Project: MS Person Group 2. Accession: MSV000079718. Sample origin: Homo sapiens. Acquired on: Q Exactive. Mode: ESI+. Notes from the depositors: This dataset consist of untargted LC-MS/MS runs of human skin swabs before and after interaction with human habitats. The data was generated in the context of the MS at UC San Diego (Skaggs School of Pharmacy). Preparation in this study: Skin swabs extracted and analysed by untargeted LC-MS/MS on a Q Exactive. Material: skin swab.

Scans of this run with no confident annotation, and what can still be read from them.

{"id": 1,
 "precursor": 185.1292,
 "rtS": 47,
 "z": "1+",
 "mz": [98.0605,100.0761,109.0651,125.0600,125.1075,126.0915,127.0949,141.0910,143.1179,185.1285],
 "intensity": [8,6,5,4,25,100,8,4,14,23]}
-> C9H17N2O2+; most likely C9H16N2O2 as [M+H]+. No structure assigned.
Ranked candidates for C9H16N2O2 [M+H]+: N-[3-(2-oxopyrrolidin-1-yl)propyl]acetamide, CC(=O)NCCCN1CCCC1=O: 47%; not listed: 53%
Annotated peaks: 185.1285: C9H17N2O2+ (precursor); 143.1179: C7H15N2O+ loss of C2H2O; 141.0910: C8H13O2+ loss of CH4N2; 126.0915: C7H12NO+ loss of C2H5NO; 125.1075: C7H13N2+ loss of C2H4O2; 125.0600: C7H9O2+ loss of C2H8N2; 109.0651: C7H9O+ loss of C2H8N2O; 100.0761: C5H10NO+ loss of C4H7NO; 98.0605: C5H8NO+ loss of C4H9NO

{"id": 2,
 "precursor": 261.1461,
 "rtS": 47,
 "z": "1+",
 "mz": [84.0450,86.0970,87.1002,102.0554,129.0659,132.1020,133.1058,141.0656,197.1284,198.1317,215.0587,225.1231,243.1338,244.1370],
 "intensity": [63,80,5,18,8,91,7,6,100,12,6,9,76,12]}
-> [M+H]+ of C11H20N2O5; a weak lead is Glu-Leu, CC(C)CC(NC(=O)C(N)CCC(=O)O)C(=O)O or something close to it. Likely class: Carboxylic acids and derivatives.
Ranked candidates for C11H20N2O5 [M+H]+: Glu-Leu, CC(C)CC(NC(=O)C(N)CCC(=O)O)C(=O)O: 41%; not listed: 59%
Annotated peaks: 243.1338: C11H19N2O4+ loss of H2O; 225.1231: C11H17N2O3+ loss of 2 H2O; 197.1284: C10H17N2O2+ loss of CH2O2 + H2O; 141.0656: C6H9N2O2+; 132.1020: C6H14NO2+; 129.0659: C5H9N2O2+; 102.0554: C4H8NO2+; 86.0970: C5H12N+; 84.0450: C4H6NO+

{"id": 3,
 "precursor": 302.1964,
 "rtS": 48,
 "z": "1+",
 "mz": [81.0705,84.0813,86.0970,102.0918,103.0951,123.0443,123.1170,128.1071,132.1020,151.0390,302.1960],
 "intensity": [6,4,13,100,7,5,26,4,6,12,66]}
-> [M+H]+ of C15H27NO5; best candidate, uncertain: CC1(C)CC(OC(=O)CCC(=O)O)CC(C)(C)N1CCO.
Ranked candidates for C15H27NO5 [M+H]+: CC1(C)CC(OC(=O)CCC(=O)O)CC(C)(C)N1CCO: 62%; CC1(C)CC(O)CC(C)(C)N1CCOC(=O)CCC(=O)O: 5%; CCON1C(C)(C)CC(OC(=O)CCC(=O)O)CC1(C)C: 4%; CC(O)N1C(C)(C)CC(OC(=O)CCC(=O)O)CC1(C)C: 3%; not listed: 26%
Annotated peaks: 302.1960: C15H28NO5+ (precursor); 151.0390: C8H7O3+; 132.1020: C6H14NO2+; 128.1071: C7H14NO+; 123.1170: C9H15+; 123.0443: C7H7O2+; 102.0918: C5H12NO+; 86.0970: C5H12N+; 84.0813: C5H10N+; 81.0705: C6H9+

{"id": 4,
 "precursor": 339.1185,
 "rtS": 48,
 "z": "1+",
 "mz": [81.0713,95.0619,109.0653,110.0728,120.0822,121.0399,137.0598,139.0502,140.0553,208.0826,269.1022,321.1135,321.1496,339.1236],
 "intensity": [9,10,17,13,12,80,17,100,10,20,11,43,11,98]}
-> Fragments with one fitting formula: 139.0502 C6H7N2O2+, 109.0653 C7H9O+. No formula scored well. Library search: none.

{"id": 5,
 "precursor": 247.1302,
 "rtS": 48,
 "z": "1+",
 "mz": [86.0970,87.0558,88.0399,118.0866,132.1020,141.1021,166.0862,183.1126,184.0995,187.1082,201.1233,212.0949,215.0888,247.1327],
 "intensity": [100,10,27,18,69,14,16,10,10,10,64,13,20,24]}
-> C10H19N2O5+; most likely C10H18N2O5 as [M+H]+. No structure assigned.
Ranked candidates for C10H18N2O5 [M+H]+: aspartylleucine, CC(C)CC(NC(=O)C(N)CC(=O)O)C(=O)O: 30%; Asp-Ile, CCC(C)C(NC(=O)C(N)CC(=O)O)C(=O)O: 23%; not listed: 47%
Annotated peaks: 201.1233: C9H17N2O3+ loss of CH2O2; 187.1082: C8H15N2O3+ loss of C2H4O2; 183.1126: C9H15N2O2+ loss of CH2O2 + H2O; 166.0862: C9H12NO2+ loss of CH7NO3; 141.1021: C7H13N2O+; 132.1020: C6H14NO2+; 118.0866: C5H12NO2+; 88.0399: C3H6NO2+; 87.0558: C3H7N2O+; 86.0970: C5H12N+

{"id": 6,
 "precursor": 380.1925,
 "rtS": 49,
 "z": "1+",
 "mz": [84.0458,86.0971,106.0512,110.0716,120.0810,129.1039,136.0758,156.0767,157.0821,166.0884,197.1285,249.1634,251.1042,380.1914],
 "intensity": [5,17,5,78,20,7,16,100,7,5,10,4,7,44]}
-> Best ion formula, uncertain: C17H26N5O5+.
Ranked candidates for C17H25N5O5 [M+H]+: CCC(C)C(NC(=O)C1CCC(=O)N1)C(=O)NC(Cc1cnc[nH]1)C(=O)O (in silico): 12%; not listed: 88%
Annotated peaks: 380.1914: C17H26N5O5+ (precursor); 251.1042: C12H15N2O4+; 197.1285: C10H17N2O2+; 156.0767: C6H10N3O2+; 136.0758: C8H10NO+; 120.0810: C8H10N+; 110.0716: C5H8N3+; 86.0971: C5H12N+

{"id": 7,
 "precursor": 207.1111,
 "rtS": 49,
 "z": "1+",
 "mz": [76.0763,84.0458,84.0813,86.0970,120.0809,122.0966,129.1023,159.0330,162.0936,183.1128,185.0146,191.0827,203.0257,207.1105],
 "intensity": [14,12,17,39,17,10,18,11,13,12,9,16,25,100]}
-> Best ion formula, uncertain: C9H16N2NaO2+. This ion alone may not settle the call.

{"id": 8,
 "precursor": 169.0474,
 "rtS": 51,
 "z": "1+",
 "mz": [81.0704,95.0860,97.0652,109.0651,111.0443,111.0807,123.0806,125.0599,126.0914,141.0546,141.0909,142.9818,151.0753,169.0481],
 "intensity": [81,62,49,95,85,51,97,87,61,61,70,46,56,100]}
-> Fragments with one fitting formula: 97.0652 C6H9O+. No formula scored well. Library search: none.
